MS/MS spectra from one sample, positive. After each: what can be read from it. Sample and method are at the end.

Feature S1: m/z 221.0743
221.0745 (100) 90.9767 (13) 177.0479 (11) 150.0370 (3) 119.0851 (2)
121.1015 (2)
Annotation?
Best ion formula, uncertain: C11H13N2OS+. tR 4.0 min.
Peak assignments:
  119.0851 C9H11+
  121.1015 C9H13+
  150.0370 C8H8NS+
  177.0479 C9H9N2S+
  221.0745 C11H13N2OS+ precursor

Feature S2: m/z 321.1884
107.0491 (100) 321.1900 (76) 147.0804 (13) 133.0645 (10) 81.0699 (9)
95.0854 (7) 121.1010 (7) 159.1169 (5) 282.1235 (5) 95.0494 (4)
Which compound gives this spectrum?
Best ion formula, uncertain: C19H29O2S+. tR 5.0 min.
Peak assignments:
  81.0699 C6H9+
  95.0494 C6H7O+
  95.0854 C7H11+
  107.0491 C7H7O+
  121.1010 C9H13+
  133.0645 C9H9O+
  147.0804 C10H11O+
  159.1169 C12H15+
  321.1900 C19H29O2S+ precursor

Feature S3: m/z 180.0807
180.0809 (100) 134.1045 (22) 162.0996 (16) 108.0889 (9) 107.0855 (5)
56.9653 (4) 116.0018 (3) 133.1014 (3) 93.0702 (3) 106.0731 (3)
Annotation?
Best ion formula, uncertain: C13H10N+. May be an in-source fragment. tR 3.0 min.

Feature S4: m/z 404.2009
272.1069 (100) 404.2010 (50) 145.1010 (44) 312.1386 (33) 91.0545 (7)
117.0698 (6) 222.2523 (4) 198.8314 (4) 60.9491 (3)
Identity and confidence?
Likely formula C29H25NO ([M+H]+, ion C29H26NO+). Class: Benzofurans. tR 6.4 min.
Peak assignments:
  91.0545 C7H7+
  117.0698 C9H9+
  145.1010 C11H13+
  272.1069 C19H14NO+
  312.1386 C22H18NO+
  404.2010 C29H26NO+ precursor

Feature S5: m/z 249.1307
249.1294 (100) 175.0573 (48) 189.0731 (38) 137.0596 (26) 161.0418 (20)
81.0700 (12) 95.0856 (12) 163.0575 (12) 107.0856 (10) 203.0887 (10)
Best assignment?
Best ion formula, uncertain: C15H21OS+. tR 5.1 min.
Peak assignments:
  81.0700 C6H9+
  95.0856 C7H11+
  107.0856 C8H11+
  161.0418 C10H9S+
  163.0575 C10H11S+
  175.0573 C11H11S+
  189.0731 C12H13S+
  203.0887 C13H15S+
  249.1294 C15H21OS+ precursor

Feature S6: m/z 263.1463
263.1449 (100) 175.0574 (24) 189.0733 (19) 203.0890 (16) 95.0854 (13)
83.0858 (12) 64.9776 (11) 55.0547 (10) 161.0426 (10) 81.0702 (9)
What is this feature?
Tentative formulas, best first: C16H23OS+ (74% of fragment height). Assuming C16H23OS+: fragments: 203.0890 C13H15S+, 189.0733 C12H13S+, 175.0574 C11H11S+, 161.0426 C10H9S+, 95.0854 C7H11+, 83.0858 C6H11+, 81.0702 C6H9+, 55.0547 C4H7+. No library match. tR 5.4 min.

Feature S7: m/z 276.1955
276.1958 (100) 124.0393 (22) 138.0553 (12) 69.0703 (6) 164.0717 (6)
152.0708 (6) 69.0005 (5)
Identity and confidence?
Likely formula C17H25NO2 ([M+H]+, ion C17H26NO2+). tR 6.2 min.
Candidates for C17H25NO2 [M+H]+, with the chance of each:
  CCC1Oc2cc[nH]c(=O)c2C2C(C)CC(C)CC12C 0.13
  CC1CC(C)C2c3c(ccn(O)c3=O)CC(C)C2(C)C1 0.09
  something else 0.78
Peak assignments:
  69.0703 C5H9+
  124.0393 C6H6NO2+
  138.0553 C7H8NO2+
  152.0708 C8H10NO2+
  276.1958 C17H26NO2+ precursor

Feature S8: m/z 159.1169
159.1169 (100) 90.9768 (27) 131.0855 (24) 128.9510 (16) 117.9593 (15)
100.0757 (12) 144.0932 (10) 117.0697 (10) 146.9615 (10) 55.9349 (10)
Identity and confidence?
Ion formula C12H15+; adduct and structure open. A better scan would help confirm this. tR 3.9 min.

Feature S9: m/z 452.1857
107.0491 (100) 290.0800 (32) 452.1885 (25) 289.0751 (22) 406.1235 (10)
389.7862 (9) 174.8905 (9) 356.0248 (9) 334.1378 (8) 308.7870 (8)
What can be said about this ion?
Fragments with one fitting formula: 107.0491 C7H7O+. Tentative formulas, best first: C21H30N3O6S+ (64% of fragment height). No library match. tR 5.4 min.

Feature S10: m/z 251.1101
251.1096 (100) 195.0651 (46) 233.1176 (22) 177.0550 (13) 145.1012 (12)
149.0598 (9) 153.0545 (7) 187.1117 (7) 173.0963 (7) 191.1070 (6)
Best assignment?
Fragments with one fitting formula: 145.1012 C11H13+. Formula: undetermined. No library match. tR 3.4 min.

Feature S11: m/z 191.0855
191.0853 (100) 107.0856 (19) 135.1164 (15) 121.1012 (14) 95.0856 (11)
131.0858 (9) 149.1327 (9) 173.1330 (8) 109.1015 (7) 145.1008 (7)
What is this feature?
Best ion formula, uncertain: C15H11+. May be an in-source fragment. tR 5.3 min.

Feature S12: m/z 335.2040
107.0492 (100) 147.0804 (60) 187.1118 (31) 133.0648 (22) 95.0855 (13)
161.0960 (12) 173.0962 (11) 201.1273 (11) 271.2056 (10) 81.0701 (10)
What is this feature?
Fragments with one fitting formula: 107.0492 C7H7O+, 95.0855 C7H11+, 81.0701 C6H9+. Tentative formulas, best first: C20H31O2S+ (98% of fragment height). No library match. tR 5.8 min.

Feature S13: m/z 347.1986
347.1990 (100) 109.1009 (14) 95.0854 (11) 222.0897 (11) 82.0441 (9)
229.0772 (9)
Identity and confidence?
Best ion formula, uncertain: C19H32KO3+. Another ion of the same compound would help confirm this. tR 6.3 min.

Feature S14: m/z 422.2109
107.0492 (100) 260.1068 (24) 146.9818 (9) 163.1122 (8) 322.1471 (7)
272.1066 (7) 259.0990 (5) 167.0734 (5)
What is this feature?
Tentative formulas, best first: C21H32N3O4S+ (83% of fragment height); C29H28NO2+ (75% of fragment height). The first would be C21H31N3O4S as [M+H]+. Assuming C21H32N3O4S+: main product ions: 322.1471 C17H24NO3S+, 272.1066 C11H18N3O3S+, 167.0734 C6H15O3S+, 163.1122 C11H15O+, 107.0492 C7H7O+. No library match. tR 6.6 min.

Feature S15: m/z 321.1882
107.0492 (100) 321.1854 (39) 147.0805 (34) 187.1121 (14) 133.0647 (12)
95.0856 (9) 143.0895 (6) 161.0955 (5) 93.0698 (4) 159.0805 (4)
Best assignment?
Best ion formula, uncertain: C19H29O2S+. tR 5.4 min.
Peak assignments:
  93.0698 C7H9+
  95.0856 C7H11+
  107.0492 C7H7O+
  133.0647 C9H9O+
  143.0895 C8H15S+
  147.0805 C10H11O+
  159.0805 C11H11O+
  161.0955 C11H13O+
  187.1121 C13H15O+
  321.1854 C19H29O2S+ precursor

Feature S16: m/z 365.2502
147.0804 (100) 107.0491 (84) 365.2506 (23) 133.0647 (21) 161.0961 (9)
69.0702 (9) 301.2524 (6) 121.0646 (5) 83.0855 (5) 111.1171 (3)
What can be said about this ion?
Fragments with one fitting formula: 121.0646 C8H9O+, 107.0491 C7H7O+, 83.0855 C6H11+, 69.0702 C5H9+. Tentative formulas, best first: C22H37O2S+ (100% of fragment height). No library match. tR 6.4 min.

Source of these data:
Source given for the study: environmental samples
Acquired on: Q Exactive
Sample: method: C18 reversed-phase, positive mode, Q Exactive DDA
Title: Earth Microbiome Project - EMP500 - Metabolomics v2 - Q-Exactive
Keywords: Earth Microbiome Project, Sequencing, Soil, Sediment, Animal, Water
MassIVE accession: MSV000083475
